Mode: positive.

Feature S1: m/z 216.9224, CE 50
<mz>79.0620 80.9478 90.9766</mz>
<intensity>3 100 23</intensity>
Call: Probably not a sample metabolite as such: salt cluster ion, C2O2ClF3Na3+. A better scan would help confirm this. Eluted at 8.6 min.

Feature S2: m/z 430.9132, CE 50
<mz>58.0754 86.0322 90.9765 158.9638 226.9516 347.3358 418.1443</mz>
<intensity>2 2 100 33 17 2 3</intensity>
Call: Probably not a sample metabolite as such: salt cluster ion, C6H6O12Na7+. Eluted at 8.6 min.

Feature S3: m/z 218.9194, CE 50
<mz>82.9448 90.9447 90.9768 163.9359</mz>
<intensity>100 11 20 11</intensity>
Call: Likely inorganic or metal-containing ion. Eluted at 8.6 min.

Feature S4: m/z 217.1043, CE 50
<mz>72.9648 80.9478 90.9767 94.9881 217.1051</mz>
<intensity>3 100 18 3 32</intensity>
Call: Likely inorganic or metal-containing ion. A better scan would help confirm this. The spectrum may be mixed. Eluted at 8.6 min.

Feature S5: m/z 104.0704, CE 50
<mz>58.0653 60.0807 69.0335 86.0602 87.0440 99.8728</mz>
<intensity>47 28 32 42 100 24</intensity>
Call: Fragment formulas: 87.0440 C4H7O2+, 86.0602 C4H8NO+, 69.0335 C4H5O+, 58.0653 C3H8N+. [M+H]+ of C4H9NO2, probably gamma-Aminobutyric acid, NCCCC(=O)O. Eluted at 8.6 min.
Candidates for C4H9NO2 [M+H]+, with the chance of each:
  0.72 gamma-Aminobutyric acid, NCCCC(=O)O
  0.28 not listed

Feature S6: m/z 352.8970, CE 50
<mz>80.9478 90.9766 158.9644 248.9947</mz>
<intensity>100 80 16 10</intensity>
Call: Likely inorganic or metal-containing ion. Eluted at 8.6 min.

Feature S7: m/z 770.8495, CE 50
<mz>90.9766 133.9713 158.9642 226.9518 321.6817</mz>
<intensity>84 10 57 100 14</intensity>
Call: Probably not a sample metabolite as such: salt cluster ion, C11H7O18F6Na10+. Eluted at 8.6 min.

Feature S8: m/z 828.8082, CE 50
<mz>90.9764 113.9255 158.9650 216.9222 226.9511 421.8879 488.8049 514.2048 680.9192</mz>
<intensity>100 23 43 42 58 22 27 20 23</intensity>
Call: Probably not a sample metabolite as such: salt cluster ion, C11H11O22ClNa13+. Eluted at 8.6 min.

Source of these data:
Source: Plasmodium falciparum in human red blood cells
Mass spectrometer: Thermo Orbitrap Exploris 240
Sample metadata: health: infected; material: red blood cells; time: 8 h; strain: PfD7-GFP; dose: 41 µM; chromatography: HILIC; Atlantis Premier BEH Z-HILIC (100 x 2.1mm, 1.7um)
Study: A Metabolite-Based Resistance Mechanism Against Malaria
